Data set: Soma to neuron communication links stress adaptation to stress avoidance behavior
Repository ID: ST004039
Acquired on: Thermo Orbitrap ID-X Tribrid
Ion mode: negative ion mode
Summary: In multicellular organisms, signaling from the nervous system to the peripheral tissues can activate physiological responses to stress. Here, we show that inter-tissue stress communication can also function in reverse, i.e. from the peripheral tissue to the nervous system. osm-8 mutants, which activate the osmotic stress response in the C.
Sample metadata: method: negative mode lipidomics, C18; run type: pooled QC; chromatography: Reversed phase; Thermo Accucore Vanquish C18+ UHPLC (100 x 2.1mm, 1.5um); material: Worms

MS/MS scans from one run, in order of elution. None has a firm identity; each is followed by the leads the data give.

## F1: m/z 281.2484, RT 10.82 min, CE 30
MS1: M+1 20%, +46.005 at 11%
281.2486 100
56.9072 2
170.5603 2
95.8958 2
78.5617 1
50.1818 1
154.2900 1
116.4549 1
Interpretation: Tentative composition C18H33O2-. This scan alone may not settle the call.

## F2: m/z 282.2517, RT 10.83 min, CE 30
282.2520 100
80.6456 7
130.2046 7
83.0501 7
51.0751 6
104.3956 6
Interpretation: Tentative composition C18H33O2-. The selected precursor is its M+1 isotope peak.

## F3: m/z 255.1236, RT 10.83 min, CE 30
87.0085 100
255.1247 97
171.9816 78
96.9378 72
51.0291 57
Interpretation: Tentative composition C13H19O5-. The spectrum may be mixed.

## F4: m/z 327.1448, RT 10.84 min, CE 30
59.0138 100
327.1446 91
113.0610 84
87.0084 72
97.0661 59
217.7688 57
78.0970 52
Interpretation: Tentative composition C16H23O7-. Another ion of the same compound would help confirm this. Confidence 0.82. The spectrum may be mixed.
Assigned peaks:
59.0138 = C2H3O2-
87.0084 = C3H3O3-
97.0661 = C6H9O-
113.0610 = C6H9O2-
327.1446 = precursor

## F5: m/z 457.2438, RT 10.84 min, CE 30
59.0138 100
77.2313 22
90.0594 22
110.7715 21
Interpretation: Tentative composition C23H37O9-. This scan alone may not settle the call. Confidence 0.83. The spectrum may be mixed.
Assigned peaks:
59.0138 = C2H3O2-

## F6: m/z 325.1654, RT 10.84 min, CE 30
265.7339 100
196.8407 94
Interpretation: Composition C17H25O6-; not identified further. This scan alone may not settle the call. The spectrum may be mixed.

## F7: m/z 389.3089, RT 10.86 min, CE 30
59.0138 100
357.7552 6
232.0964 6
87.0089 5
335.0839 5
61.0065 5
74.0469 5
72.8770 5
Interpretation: Tentative formulas, best first: C22H45O3S-, score 0.29. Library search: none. The spectrum may be mixed.

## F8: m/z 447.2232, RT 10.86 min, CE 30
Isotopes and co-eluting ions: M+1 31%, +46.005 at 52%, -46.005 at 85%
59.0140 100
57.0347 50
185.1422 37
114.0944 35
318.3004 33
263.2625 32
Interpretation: Tentative composition C21H35O10-. This scan alone may not settle the call. Confidence 0.88.
Assigned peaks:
57.0347 = C3H5O-
59.0140 = C2H3O2-

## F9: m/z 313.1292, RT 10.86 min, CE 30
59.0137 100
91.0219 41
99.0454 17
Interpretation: Tentative composition C15H21O7-. This scan alone may not settle the call. Confidence 0.83. The spectrum may be mixed.
Assigned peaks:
59.0137 = C2H3O2-
99.0454 = C5H7O2-

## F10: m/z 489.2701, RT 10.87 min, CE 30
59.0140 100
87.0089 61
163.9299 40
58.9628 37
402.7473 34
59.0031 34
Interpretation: Tentative composition C24H41O10-. This scan alone may not settle the call. Confidence 0.89. The spectrum may be mixed.
Assigned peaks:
59.0140 = C2H3O2-
87.0089 = C3H3O3-

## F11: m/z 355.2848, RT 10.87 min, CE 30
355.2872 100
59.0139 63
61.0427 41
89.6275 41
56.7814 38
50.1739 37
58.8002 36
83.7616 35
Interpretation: Composition C21H39O4-; not identified further. This scan alone may not settle the call. Some main peaks are unassigned, so the spectrum may be mixed. The spectrum may be mixed.

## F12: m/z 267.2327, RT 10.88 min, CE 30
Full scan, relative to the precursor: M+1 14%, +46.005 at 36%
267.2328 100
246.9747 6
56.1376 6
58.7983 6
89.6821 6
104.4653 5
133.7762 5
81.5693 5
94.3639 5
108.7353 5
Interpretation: Tentative composition C17H31O2-. Another ion of the same compound would help confirm this.

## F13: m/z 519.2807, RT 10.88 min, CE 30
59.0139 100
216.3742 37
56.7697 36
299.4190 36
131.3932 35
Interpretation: Tentative composition C25H43O11-. This scan alone may not settle the call. Some main peaks are unassigned, so the spectrum may be mixed. The spectrum may be mixed.

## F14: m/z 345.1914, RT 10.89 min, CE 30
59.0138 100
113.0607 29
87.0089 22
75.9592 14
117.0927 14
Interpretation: Tentative composition C17H29O7-. Confidence 0.79. The spectrum may be mixed.
Assigned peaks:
59.0138 = C2H3O2-
87.0089 = C3H3O3-
113.0607 = C6H9O2-
117.0927 = C6H13O2-

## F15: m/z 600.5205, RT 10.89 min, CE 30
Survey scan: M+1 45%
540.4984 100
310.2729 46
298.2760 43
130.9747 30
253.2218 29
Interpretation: Likely the lipid Cer 33:0;O3 (C33H67NO4, [M+CH3COO]-). Confidence 0.72.
Assigned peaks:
298.2760 = C18H36NO2-
540.4984 = C33H66NO4-

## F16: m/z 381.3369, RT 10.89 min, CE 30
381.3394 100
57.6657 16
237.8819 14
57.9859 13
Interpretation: Composition C24H45O3-; not identified further. This scan alone may not settle the call. The spectrum may be mixed.

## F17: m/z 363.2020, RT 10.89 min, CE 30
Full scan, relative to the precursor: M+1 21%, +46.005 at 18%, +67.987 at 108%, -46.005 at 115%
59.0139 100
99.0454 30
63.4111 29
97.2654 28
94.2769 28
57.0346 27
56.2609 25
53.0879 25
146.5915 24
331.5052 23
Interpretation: Composition C17H31O8-; not identified further. Some main peaks are unassigned, so the spectrum may be mixed.

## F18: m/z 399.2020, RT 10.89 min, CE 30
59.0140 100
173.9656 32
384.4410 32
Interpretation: Tentative composition C20H31O8-. Confidence 0.87. The spectrum may be mixed.
Assigned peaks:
59.0140 = C2H3O2-

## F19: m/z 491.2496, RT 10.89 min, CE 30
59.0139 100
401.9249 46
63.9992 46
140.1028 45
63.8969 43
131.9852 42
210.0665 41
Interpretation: Tentative composition C23H39O11-. Another ion of the same compound would help confirm this. Some main peaks are unassigned, so the spectrum may be mixed. The spectrum may be mixed.
